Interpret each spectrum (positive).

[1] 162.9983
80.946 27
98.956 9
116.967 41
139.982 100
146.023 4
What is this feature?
Reads as inorganic or metal-containing ion. Retention time: 152 s.

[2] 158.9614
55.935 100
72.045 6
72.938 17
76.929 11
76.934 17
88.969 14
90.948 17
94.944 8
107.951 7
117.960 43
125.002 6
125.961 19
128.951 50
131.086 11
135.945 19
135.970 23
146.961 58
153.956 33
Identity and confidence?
Reads as inorganic or metal-containing ion. Retention time: 155 s.

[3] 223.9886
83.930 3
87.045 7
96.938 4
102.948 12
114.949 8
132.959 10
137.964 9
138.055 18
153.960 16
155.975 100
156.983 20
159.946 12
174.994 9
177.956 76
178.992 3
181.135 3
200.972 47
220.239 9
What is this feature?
Reads as inorganic or metal-containing ion. Retention time: 160 s.

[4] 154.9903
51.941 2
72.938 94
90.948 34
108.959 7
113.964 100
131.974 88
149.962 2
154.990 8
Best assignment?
Reads as inorganic or metal-containing ion. Retention time: 161 s.

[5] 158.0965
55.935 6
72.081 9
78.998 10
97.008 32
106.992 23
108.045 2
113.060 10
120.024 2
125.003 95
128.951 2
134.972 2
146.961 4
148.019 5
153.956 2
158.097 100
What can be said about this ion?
Ion formula C11H12N+; adduct and structure open. This ion alone may not settle the call. Much of the strong signal is not assigned to this ion. Retention time: 162 s.

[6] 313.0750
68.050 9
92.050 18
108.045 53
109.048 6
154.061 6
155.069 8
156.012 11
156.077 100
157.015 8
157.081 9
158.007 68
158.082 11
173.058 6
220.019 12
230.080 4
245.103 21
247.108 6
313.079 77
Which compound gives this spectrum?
Small ions: 156.077 C6H10N3O2+, 154.061 C6H8N3O2+, 108.045 C6H6NO+, 92.050 C6H6N+. Ranked ion formulas (unconfirmed): C9H14N4NaO7+ (score 0.15, explains 65%). Retention time: 162 s.

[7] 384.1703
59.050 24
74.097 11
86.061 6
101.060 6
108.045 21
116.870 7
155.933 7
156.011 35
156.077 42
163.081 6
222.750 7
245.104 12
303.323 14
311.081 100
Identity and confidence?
Small ions: 156.077 C6H10N3O2+, 108.045 C6H6NO+, 101.060 C5H9O2+, 86.061 C4H8NO+. Retention time: 163 s.

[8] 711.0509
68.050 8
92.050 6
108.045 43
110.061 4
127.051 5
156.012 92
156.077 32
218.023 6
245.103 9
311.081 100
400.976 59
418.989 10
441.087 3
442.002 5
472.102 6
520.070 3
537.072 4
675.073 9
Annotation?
Small ions: 156.077 C6H10N3O2+, 108.045 C6H6NO+, 92.050 C6H6N+. Retention time: 163 s.

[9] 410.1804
178.087 57 C10H12NO2+
188.108 16 C12H14NO+
200.107 16 C13H14NO+
204.102 60 C12H14NO2+
228.102 47 C14H14NO2+
237.136 18 C13H19NO3+•
256.097 33
260.128 17
272.092 33
300.087 69
304.119 30 C16H18NO5+
306.134 16 C16H20NO5+
318.134 28 C17H20NO5+ loss of C3H8O3
332.111 23
346.128 23
350.160 100 C18H24NO6+ loss of C2H4O2
378.157 20
382.186 49 C19H28NO7+ loss of CO
Which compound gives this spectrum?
Likely formula C20H27NO8 ([M+H]+, ion C20H28NO8+). Retention time: 164 s.

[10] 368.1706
71.882 5
121.105 5
153.042 5
162.091 18 C10H12NO+
178.086 14 C10H12NO2+
194.118 18 C11H16NO2+
222.113 32 C12H16NO3+
230.081 7
258.077 9
276.089 5
290.102 100 C15H16NO5+ loss of C3H10O2
304.085 5
304.118 30 C16H18NO5+ loss of C2H8O2
322.129 75 C16H20NO6+ loss of C2H6O
336.144 68 C17H22NO6+ loss of CH4O
368.170 9 C18H26NO7+ (precursor)
Annotation?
Likely formula C18H25NO7 ([M+H]+, ion C18H26NO7+). Retention time: 172 s.

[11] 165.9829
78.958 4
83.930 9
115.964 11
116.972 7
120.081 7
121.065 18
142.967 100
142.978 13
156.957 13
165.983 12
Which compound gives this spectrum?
Reads as inorganic or metal-containing ion. Retention time: 177 s.

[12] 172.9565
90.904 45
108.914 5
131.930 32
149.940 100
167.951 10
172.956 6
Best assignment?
Reads as inorganic or metal-containing ion. Retention time: 180 s.

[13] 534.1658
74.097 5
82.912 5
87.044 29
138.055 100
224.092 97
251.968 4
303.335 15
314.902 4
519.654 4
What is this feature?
Small ions: 138.055 C7H8NO2+, 87.044 C4H7O2+. Ranked ion formulas (unconfirmed): C31H24N3O6+ (score 0.12, explains 64%). Retention time: 185 s.

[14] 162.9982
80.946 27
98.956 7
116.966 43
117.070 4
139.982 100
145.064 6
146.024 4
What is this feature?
Reads as inorganic or metal-containing ion. Retention time: 188 s.

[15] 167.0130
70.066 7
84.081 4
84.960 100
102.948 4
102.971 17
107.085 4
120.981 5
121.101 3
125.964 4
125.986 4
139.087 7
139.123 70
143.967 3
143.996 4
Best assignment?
Reads as inorganic or metal-containing ion. Retention time: 188 s.

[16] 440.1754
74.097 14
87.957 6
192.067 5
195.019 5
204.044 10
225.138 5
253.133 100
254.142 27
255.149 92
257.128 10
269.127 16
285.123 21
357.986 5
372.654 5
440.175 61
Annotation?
Small ions: 74.097 C4H12N+. Retention time: 191 s.

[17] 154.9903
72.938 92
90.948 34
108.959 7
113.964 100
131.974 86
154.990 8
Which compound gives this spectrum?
Reads as inorganic or metal-containing ion. Retention time: 196 s.

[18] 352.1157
74.097 12 C4H12N+
96.079 3 C4H11NNa+
103.967 1
111.945 1
132.055 6
134.052 2
159.904 1
224.011 1
224.031 1
285.091 2
306.080 1
312.124 1 C18H18NO4+ loss of HNaO
324.087 2
334.105 23 C18H17NNaO4+ loss of H2O
334.207 1
352.116 100 C18H19NNaO5+ (precursor)
What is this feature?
Ion formula probably C18H19NNaO5+. This ion alone may not settle the call. Retention time: 197 s.

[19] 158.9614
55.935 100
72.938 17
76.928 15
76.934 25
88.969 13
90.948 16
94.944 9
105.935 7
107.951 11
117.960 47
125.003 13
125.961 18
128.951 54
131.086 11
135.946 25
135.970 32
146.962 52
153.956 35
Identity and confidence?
Reads as inorganic or metal-containing ion. Retention time: 198 s.

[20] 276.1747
58.066 43 C3H8N+
84.081 34 C5H10N+
105.071 2 C8H9+
115.054 6 C9H7+
117.070 3 C9H9+
153.070 5 C12H9+
169.080 2
191.086 23 C15H11+ loss of C5H11N
203.086 6 C16H11+ loss of C4H11N
205.101 24 C16H13+ loss of C4H9N
215.085 15
216.093 55 C17H12+•
229.101 6
231.117 54 C18H15+ loss of C2H7N
233.132 3 C18H17+ loss of C2H5N
276.175 100 C20H22N+ (precursor)
Identity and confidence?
Likely cyclobenzaprine, CN(C)CCC=C1c2ccccc2C=Cc2ccccc21 or a close isomer (C20H21N, [M+H]+). Retention time: 200 s.
Ranked candidates for C20H21N [M+H]+: cyclobenzaprine, CN(C)CCC=C1c2ccccc2C=Cc2ccccc21 (43%) | other (57%)

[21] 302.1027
266.081 11 C16H12NO3+ loss of 2 H2O
284.092 100 C16H14NO4+ loss of H2O
302.102 38 C16H16NO5+ (precursor)
Which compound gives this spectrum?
Likely formula C16H15NO5 ([M+H]+, ion C16H16NO5+). Retention time: 201 s.
Ranked candidates for C16H15NO5 [M+H]+: 6-Oxolycorine, O=C1c2cc3c(cc2C2C(O)C(O)C=C4CCN1C42)OCO3 (14%) | other (86%)

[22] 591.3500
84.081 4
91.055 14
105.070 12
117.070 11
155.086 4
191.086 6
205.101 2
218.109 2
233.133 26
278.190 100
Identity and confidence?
Small ions: 117.070 C9H9+, 105.070 C8H9+, 91.055 C7H7+. Retention time: 203 s.

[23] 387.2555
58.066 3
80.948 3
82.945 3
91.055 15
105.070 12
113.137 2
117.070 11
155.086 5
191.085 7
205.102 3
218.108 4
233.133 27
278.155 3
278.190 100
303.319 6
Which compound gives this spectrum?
Small ions: 117.070 C9H9+, 105.070 C8H9+, 91.055 C7H7+. Retention time: 203 s.

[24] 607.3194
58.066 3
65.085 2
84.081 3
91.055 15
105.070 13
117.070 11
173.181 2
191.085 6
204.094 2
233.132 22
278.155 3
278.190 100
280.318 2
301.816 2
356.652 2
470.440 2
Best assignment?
Small ions: 117.070 C9H9+, 105.070 C8H9+, 91.055 C7H7+. Retention time: 204 s.

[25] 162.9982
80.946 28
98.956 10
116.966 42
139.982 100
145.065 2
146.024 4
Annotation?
Reads as inorganic or metal-containing ion. Retention time: 210 s.

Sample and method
Sample: run type: pooled QC
Data set: ChemProp2-Xenobiotic Metabolism
